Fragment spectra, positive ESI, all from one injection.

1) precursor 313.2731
[313.2733,100] C19H37O3+ (precursor)
[109.1015,9] C8H13+
[97.1018,5] C7H13+
[95.0861,14] C7H11+
[91.0546,7] C7H7+
[85.1020,22] C6H13+
[83.0861,9] C6H11+
[81.0705,10] C6H9+
[71.0864,33] C5H11+
[69.0706,8] C5H9+
[67.0550,6] C5H7+
[57.0708,48] C4H9+
[57.0344,14] C3H5O+
[55.0551,6] C4H7+
What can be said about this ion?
Likely the lipid MG 16:0 (C19H38O4, [M+H-H2O]+). It comes off at 41.3 min.

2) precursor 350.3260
[333.2996,42]
[151.0965,42] C6H15O4+
[133.0859,18]
[107.0707,7] C4H11O3+
[89.0603,100]
[85.1018,18] C6H13+
[71.0863,29] C5H11+
[57.0708,37] C4H9+
Identity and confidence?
Tentatively 2-[2-(2-tridecoxyethoxy)ethoxy]ethanol, CCCCCCCCCCCCCOCCOCCOCCO or a related isomer (C19H40O4, [M+NH4]+). Likely class: Organooxygen compounds. It comes off at 41.3 min.
Ranked candidates for C19H40O4 [M+NH4]+: 0.58 2-[2-(2-tridecoxyethoxy)ethoxy]ethanol, CCCCCCCCCCCCCOCCOCCOCCO; 0.07 2-[2-[2-(11-methyldodecoxy)ethoxy]ethoxy]ethanol, CC(C)CCCCCCCCCCOCCOCCOCCO; 0.35 none of these

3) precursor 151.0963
[120.9509,5]
[107.0701,6] C4H11O3+
[95.0859,11]
[89.0603,100] C4H9O2+
[54.9671,4]
[53.9206,4]
[50.0175,4]
Annotation?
Tentatively Triethylene glycol, OCCOCCOCCO or a related isomer (C6H14O4, [M+H]+). Likely class: Organooxygen compounds. It comes off at 41.3 min.
Ranked candidates for C6H14O4 [M+H]+: 0.45 Triethylene glycol, OCCOCCOCCO; 0.55 none of these

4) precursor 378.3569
[196.1260,8]
[195.1223,17]
[177.1122,4]
[134.0894,10]
[133.0861,27]
[107.0709,8] C4H11O3+
[90.0635,22]
[89.0603,100]
[86.1053,8]
[85.1019,20] C6H13+
[72.0897,11]
[71.0864,40] C5H11+
[58.0744,7]
[57.0708,45] C4H9+
Best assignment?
Tentatively 2-[2-(2-pentadecoxyethoxy)ethoxy]ethanol, CCCCCCCCCCCCCCCOCCOCCOCCO or a related isomer (C21H44O4, [M+NH4]+). Likely class: Organooxygen compounds. It comes off at 41.3 min.
Ranked candidates for C21H44O4 [M+NH4]+: 0.52 2-[2-(2-pentadecoxyethoxy)ethoxy]ethanol, CCCCCCCCCCCCCCCOCCOCCOCCO; 0.48 none of these

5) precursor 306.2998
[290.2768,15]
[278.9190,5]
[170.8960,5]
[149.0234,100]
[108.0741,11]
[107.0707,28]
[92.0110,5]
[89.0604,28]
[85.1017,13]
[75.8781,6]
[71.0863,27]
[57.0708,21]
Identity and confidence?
The ion is C17H40NO3+. This scan alone may not settle the call. It comes off at 41.5 min.

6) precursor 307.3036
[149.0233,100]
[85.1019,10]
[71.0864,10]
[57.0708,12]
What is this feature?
Ion formula probably C17H40NO3+. The selected precursor is its M+1 isotope peak. It comes off at 41.7 min.

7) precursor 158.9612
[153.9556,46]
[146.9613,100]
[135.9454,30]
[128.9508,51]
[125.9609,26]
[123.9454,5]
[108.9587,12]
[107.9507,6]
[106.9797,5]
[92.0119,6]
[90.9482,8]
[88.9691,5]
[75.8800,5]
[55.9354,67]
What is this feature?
Likely inorganic or metal-containing ion. It comes off at 41.9 min.

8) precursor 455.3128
[455.3156,46] C27H44NaO4+ (precursor)
[340.2080,13]
[221.1375,6]
[177.1124,11]
[133.0860,49]
[107.0708,7] C4H11O3+
[95.0869,5]
[89.0603,100]
[87.0448,12] C4H7O2+
[85.1019,11] C6H13+
[80.0551,11]
[73.0290,13] C3H5O2+
[71.0863,21] C5H11+
[57.0707,24] C4H9+
What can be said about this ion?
Tentatively CCCCCCCCCCOC(=O)c1ccccc1C(=O)OCCC(C)CC(C)(C)C or a related isomer (C27H44O4, [M+Na]+). Likely class: Benzene and substituted derivatives. This ion alone may not settle the call. It comes off at 42.0 min.

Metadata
Instrument: Q Exactive
Study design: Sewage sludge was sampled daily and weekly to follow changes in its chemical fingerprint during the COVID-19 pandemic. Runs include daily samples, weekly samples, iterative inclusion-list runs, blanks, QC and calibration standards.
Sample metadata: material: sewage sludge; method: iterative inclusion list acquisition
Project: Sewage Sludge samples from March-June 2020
